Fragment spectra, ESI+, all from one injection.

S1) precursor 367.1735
++++ > 60 %: 367.1743 [C17H28NaO7+ precursor] | ++ 5–25 %: 307.1520 [C15H24NaO5+ (C2H4O2 lost)]; 279.1571 [C14H24NaO4+ (C3H4O3 lost)]; 265.1414 [C13H22NaO4+]; 253.1051 [C11H18NaO5+]; 237.1104 [C11H18NaO4+]; 209.0789 [C9H14NaO4+]; 203.0296; 193.0837 [C9H14NaO3+]; 137.0577 [C6H10NaO2+]; 123.0418 [C5H8NaO2+] | + ≤ 5 %: 285.0708; 279.1206 [C13H20NaO5+ (C4H8O2 lost)]; 223.0946 [C10H16NaO4+]
Assignment: Likely formula C17H28O7 ([M+Na]+, ion C17H28NaO7+). Estimated probability 0.84. It comes off at 2.7 min.

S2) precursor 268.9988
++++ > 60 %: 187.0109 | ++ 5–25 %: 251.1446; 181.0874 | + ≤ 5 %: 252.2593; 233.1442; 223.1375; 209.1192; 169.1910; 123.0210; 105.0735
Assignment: Tentative composition C10H7Cl2N4O+. A better scan would help confirm this. Some main peaks are unassigned, so the spectrum may be mixed. It comes off at 2.8 min.

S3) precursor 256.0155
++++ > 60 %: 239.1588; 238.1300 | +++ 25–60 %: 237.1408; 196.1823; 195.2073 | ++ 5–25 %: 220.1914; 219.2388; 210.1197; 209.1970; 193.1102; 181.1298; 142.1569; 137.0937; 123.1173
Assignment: Tentative composition C9H8Cl2N5+. A better scan would help confirm this. It comes off at 2.8 min.

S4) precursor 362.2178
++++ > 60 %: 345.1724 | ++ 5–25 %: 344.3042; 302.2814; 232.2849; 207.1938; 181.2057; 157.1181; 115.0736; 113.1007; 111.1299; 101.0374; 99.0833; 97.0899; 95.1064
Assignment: Tentative composition C17H32NO7+. A better scan would help confirm this. It comes off at 2.9 min.

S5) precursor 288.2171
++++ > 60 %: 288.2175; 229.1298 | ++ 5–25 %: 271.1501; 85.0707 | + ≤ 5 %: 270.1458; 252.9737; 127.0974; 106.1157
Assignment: Composition C15H30NO4+; not identified further. A better scan would help confirm this. It comes off at 2.9 min.

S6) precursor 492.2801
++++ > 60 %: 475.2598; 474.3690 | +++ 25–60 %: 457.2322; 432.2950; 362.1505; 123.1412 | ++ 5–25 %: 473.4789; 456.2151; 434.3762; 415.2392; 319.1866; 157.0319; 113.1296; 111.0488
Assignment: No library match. No confident formula. It comes off at 3.1 min.

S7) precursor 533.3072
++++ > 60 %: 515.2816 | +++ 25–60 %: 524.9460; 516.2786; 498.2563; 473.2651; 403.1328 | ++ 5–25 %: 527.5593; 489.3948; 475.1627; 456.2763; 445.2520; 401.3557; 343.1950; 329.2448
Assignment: Tentative composition C28H46NaO8+. A better scan would help confirm this. It comes off at 3.2 min.

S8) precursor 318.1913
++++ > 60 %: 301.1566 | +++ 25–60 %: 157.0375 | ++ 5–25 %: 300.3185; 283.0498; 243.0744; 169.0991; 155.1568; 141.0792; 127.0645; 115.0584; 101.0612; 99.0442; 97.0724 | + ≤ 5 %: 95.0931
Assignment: Composition C15H28NO6+; not identified further. A better scan would help confirm this. Some main peaks are unassigned, so the spectrum may be mixed. It comes off at 3.2 min.

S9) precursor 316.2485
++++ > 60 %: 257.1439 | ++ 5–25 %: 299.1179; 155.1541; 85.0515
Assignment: Tentative composition C17H34NO4+. A better scan would help confirm this. It comes off at 3.4 min.

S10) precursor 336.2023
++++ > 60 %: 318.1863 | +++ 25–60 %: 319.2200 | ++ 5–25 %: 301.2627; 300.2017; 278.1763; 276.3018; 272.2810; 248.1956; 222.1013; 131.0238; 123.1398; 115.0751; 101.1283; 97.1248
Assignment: Tentative composition C15H30NO7+. A better scan would help confirm this. It comes off at 3.4 min.

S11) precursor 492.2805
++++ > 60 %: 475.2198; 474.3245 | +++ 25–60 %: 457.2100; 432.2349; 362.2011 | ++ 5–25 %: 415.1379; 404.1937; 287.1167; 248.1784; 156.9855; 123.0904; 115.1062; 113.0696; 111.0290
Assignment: Composition C23H42NO10+; not identified further. A better scan would help confirm this. It comes off at 3.5 min.

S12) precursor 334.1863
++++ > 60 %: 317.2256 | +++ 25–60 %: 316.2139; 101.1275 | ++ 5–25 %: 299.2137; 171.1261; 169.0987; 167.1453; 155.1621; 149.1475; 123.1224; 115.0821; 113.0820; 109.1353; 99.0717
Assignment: Composition C15H28NO7+; not identified further. A better scan would help confirm this. It comes off at 3.5 min.

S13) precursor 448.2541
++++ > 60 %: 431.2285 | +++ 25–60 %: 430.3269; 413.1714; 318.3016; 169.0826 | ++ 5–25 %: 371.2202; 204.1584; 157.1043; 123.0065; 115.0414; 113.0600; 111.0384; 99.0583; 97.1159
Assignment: Tentative composition C21H38NO9+. A better scan would help confirm this. It comes off at 3.5 min.

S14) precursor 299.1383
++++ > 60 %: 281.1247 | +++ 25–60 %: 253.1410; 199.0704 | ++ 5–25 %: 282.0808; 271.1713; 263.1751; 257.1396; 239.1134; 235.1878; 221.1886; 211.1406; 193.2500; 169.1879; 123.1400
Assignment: Tentative composition C17H19N2O3+. A better scan would help confirm this. It comes off at 3.5 min.

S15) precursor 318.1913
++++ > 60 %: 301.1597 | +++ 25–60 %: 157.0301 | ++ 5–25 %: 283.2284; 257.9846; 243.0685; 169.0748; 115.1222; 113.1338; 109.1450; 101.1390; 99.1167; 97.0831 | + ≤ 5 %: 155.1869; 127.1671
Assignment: Tentative composition C15H28NO6+. A better scan would help confirm this. Some main peaks are unassigned, so the spectrum may be mixed. It comes off at 3.6 min.

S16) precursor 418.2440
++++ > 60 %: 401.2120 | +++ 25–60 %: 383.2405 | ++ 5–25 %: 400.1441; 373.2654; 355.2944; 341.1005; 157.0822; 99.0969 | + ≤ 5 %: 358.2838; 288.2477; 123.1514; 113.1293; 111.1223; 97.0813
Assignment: Composition C20H36NO8+; not identified further. A better scan would help confirm this. It comes off at 3.6 min.

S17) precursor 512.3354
++++ > 60 %: 184.0738 [C5H15NO4P+] | +++ 25–60 %: 512.3354 [C24H51NO8P+ precursor]; 104.1071 [C5H14NO+] | ++ 5–25 %: 494.3254 [C24H49NO7P+ (H2O lost)]
Assignment: A weak lead: LPC 16:0;O, C24H50NO8P, [M+H]+. Estimated probability 0.99. It comes off at 3.7 min.

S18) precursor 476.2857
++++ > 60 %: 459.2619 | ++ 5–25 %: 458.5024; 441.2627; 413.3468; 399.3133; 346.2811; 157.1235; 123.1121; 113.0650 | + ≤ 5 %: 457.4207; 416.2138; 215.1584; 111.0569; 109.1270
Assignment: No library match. No confident formula. It comes off at 3.7 min.

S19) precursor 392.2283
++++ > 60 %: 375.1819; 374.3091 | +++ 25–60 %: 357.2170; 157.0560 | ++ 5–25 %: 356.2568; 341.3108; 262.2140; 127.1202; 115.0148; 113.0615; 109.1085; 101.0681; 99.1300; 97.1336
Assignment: Tentative composition C18H34NO8+. A better scan would help confirm this. Some main peaks are unassigned, so the spectrum may be mixed. It comes off at 3.8 min.

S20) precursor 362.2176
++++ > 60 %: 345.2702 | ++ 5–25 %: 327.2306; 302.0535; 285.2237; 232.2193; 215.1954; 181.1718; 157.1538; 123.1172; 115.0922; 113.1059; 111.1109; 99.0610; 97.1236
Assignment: Composition C17H32NO7+; not identified further. A better scan would help confirm this. Some main peaks are unassigned, so the spectrum may be mixed. It comes off at 3.9 min.

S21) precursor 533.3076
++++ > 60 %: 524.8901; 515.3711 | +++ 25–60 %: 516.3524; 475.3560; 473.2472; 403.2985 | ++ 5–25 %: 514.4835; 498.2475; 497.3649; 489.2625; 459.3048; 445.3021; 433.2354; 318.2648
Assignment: Tentative composition C25H45N2O10+. This ion alone may not settle the call. It comes off at 3.9 min.

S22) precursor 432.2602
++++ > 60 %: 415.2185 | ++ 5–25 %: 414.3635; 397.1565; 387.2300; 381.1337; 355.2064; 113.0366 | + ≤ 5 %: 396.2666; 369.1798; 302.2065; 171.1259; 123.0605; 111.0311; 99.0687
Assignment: Tentative composition C21H38NO8+. A better scan would help confirm this. It comes off at 4.0 min.

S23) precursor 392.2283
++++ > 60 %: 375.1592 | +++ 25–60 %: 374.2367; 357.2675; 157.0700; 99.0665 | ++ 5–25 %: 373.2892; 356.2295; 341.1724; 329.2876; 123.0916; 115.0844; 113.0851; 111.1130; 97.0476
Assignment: Tentative composition C18H34NO8+. A better scan would help confirm this. It comes off at 4.1 min.

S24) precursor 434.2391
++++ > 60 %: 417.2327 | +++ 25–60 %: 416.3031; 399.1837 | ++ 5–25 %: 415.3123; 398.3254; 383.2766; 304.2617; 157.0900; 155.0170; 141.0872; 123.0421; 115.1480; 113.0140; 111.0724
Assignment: Tentative composition C20H36NO9+. A better scan would help confirm this. It comes off at 4.1 min.

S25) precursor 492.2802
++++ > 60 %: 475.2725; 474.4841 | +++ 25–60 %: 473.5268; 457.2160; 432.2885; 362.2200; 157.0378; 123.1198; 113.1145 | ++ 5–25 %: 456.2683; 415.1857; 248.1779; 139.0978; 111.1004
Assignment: Composition C23H42NO10+; not identified further. A better scan would help confirm this. It comes off at 4.3 min.

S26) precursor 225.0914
++++ > 60 %: 197.0964 [C14H13O+ (CO lost)] | +++ 25–60 %: 225.0914 [C15H13O2+ precursor] | ++ 5–25 %: 165.0702 [C13H9+ (C2H4O2 lost)]; 105.0335 [C7H5O+]
Assignment: Tentatively methyl 2-hydroxy-2,2-diphenylacetate, COC(=O)C(O)(c1ccccc1)c1ccccc1 (C15H14O3, [M+H-H2O]+). Estimated probability 0.69. It comes off at 4.4 min.
Possible structures for C15H14O3 [M+H-H2O]+ (probability): methyl 2-hydroxy-2,2-diphenylacetate, COC(=O)C(O)(c1ccccc1)c1ccccc1 69%; not listed 31%

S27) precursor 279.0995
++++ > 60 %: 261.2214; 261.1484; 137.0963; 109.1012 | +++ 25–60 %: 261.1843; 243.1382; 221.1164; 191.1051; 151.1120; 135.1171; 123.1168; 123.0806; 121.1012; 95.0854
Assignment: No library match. No confident formula. Low-mass fragments fit 151.1120 C10H15O+, 137.0963 C9H13O+, 135.1171 C10H15+, 123.1168 C9H15+, 123.0806 C8H11O+, 121.1012 C9H13+, 109.1012 C8H13+, 95.0854 C7H11+. It comes off at 4.4 min.

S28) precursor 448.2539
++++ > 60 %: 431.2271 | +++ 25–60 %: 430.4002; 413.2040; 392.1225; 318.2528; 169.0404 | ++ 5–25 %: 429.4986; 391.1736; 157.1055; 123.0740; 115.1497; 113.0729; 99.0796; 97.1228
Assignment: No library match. No confident formula. Losses from the precursor: NH3 to 431.2271. It comes off at 4.5 min.

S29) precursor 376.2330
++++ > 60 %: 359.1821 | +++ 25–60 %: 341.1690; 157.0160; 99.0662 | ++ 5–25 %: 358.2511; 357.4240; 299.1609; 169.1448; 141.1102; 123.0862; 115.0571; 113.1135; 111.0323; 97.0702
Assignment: Tentative composition C18H34NO7+. A better scan would help confirm this. Some main peaks are unassigned, so the spectrum may be mixed. It comes off at 4.6 min.

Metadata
Acquired on: LTQ Velos ETD
Run type: pooled QC
Method: LC-MS/MS lipidomics positive mode
Project: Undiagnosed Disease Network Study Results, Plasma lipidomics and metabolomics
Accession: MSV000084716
